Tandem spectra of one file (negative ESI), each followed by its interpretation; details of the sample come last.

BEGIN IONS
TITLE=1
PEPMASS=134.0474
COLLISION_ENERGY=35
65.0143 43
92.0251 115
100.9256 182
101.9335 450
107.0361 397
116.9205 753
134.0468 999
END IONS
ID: Mass differences fit HCN to 107.0361. Composition C5H4N5-; not identified further. tR 11.0 min.

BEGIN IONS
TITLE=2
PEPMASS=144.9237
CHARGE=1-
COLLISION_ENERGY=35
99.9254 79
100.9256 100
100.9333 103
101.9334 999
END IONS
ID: Likely inorganic or metal-containing ion. tR 11.0 min.

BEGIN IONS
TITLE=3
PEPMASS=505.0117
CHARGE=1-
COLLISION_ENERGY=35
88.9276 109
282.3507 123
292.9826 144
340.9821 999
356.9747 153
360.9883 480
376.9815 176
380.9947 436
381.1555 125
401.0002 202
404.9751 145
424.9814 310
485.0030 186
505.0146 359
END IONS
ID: Likely inorganic or metal-containing ion. A better scan would help confirm this. tR 11.0 min.

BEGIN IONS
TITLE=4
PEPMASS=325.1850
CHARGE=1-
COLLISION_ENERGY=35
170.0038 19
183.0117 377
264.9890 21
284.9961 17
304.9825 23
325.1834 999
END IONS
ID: [M-H]- of C18H30O3S; a weak lead is 4-dodecan-6-ylbenzenesulfonic acid, CCCCCCC(CCCCC)c1ccc(S(=O)(=O)O)cc1 or something close to it. Likely class: Benzene and substituted derivatives. A better scan would help confirm this. tR 11.0 min.
Candidates for C18H30O3S [M-H]-, with the chance of each: 4-dodecan-3-ylbenzenesulfonic acid, CCCCCCCCCC(CC)c1ccc(S(=O)(=O)O)cc1 (0.30); 4-dodecan-2-ylbenzenesulfonic acid, CCCCCCCCCCC(C)c1ccc(S(=O)(=O)O)cc1 (0.08); 4-dodecan-6-ylbenzenesulfonic acid, CCCCCCC(CCCCC)c1ccc(S(=O)(=O)O)cc1 (0.03); 4-(4,6,8-trimethylnonan-3-yl)benzenesulfonic acid, CCC(c1ccc(S(=O)(=O)O)cc1)C(C)CC(C)CC(C)C (0.03); other (0.56)

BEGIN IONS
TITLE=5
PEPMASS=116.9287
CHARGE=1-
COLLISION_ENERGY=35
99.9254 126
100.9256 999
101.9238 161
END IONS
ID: Likely inorganic or metal-containing ion. tR 11.0 min.

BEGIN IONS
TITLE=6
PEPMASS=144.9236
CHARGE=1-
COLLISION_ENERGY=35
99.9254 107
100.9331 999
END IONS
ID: Likely inorganic or metal-containing ion. tR 11.0 min.

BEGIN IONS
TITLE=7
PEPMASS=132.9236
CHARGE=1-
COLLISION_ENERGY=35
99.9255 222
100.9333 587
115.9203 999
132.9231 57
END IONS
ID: Likely inorganic or metal-containing ion. tR 11.0 min.

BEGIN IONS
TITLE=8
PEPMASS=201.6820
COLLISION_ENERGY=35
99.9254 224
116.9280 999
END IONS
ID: Likely inorganic or metal-containing ion. The spectrum may be mixed. tR 11.1 min.

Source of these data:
Source: Homo sapiens
Instrument: Thermo Orbitrap Fusion Lumos Tribrid
Clinical group: leukemia
Method: reversed-phase negative mode
Material: pre-infusion CD19 CAR-T cells
This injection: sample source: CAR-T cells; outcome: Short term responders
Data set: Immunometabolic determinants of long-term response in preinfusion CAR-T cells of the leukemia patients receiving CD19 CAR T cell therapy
